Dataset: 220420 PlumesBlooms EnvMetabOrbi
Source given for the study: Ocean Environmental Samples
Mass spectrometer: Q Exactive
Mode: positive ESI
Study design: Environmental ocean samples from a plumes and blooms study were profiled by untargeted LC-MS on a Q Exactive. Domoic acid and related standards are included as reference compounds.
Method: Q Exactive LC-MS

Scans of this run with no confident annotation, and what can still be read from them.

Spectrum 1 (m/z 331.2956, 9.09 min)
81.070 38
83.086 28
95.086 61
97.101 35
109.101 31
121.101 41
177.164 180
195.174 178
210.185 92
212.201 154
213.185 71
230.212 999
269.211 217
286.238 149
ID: Neutral losses: C2H7N to 286.238. Fragments with one fitting formula: 95.086 C7H11+. Formula candidates: C18H39N2O3+, score 0.33. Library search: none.

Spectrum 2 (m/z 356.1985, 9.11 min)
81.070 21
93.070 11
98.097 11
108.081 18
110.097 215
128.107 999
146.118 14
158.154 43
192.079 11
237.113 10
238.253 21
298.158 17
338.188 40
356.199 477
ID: Fragments with one fitting formula: 128.107 C7H14NO+, 110.097 C7H12N+. Formula candidates: C18H31NO4P+, score 0.49. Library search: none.

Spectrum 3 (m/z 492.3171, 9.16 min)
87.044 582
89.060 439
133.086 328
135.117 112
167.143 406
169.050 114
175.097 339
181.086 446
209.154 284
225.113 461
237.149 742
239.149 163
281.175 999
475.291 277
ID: Best ion formula, uncertain: C24H46NO9+. The call may need more than this one scan.
Annotated peaks: 87.044 C4H7O2+; 89.060 C4H9O2+; 135.117 C10H15+; 167.143 C11H19O+; 169.050 C8H9O4+; 175.097 C8H15O4+; 181.086 C10H13O3+; 209.154 C13H21O2+; 225.113 C12H17O4+; 237.149 C14H21O3+; 239.149 C10H23O6+; 475.291 C24H43O9+ (loss of NH3)

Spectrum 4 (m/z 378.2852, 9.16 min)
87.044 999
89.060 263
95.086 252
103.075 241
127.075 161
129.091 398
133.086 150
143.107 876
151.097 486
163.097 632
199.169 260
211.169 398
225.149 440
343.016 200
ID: Best ion formula, uncertain: C19H40NO6+.
Annotated peaks: 87.044 C4H7O2+; 89.060 C4H9O2+; 95.086 C7H11+; 103.075 C5H11O2+; 127.075 C7H11O2+; 129.091 C7H13O2+; 143.107 C8H15O2+; 151.097 C6H15O4+; 163.097 C7H15O4+; 199.169 C12H23O2+

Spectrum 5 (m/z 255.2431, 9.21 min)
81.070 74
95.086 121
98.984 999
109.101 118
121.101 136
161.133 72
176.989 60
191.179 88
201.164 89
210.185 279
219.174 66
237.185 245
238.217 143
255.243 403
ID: Best ion formula, uncertain: C15H31N2O+. The call may need more than this one scan.

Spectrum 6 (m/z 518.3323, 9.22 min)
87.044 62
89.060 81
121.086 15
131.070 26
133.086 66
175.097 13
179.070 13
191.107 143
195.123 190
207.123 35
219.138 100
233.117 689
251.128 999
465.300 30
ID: Best ion formula, uncertain: C26H48NO9+.
Annotated peaks: 87.044 C4H7O2+; 89.060 C4H9O2+; 191.107 C12H15O2+; 195.123 C8H19O5+; 219.138 C14H19O2+; 233.117 C14H17O3+; 251.128 C14H19O4+

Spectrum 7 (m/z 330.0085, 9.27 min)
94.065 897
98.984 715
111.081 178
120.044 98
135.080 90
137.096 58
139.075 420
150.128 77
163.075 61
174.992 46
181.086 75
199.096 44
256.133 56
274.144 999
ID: Fragments with one fitting formula: 111.081 C7H11O+, 94.065 C6H8N+. No formula scored well. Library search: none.

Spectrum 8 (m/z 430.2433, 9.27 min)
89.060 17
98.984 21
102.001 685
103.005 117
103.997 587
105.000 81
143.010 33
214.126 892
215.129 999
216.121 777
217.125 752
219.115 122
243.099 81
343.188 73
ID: Composition C21H36NO8+; not identified further. A better scan would help confirm this.
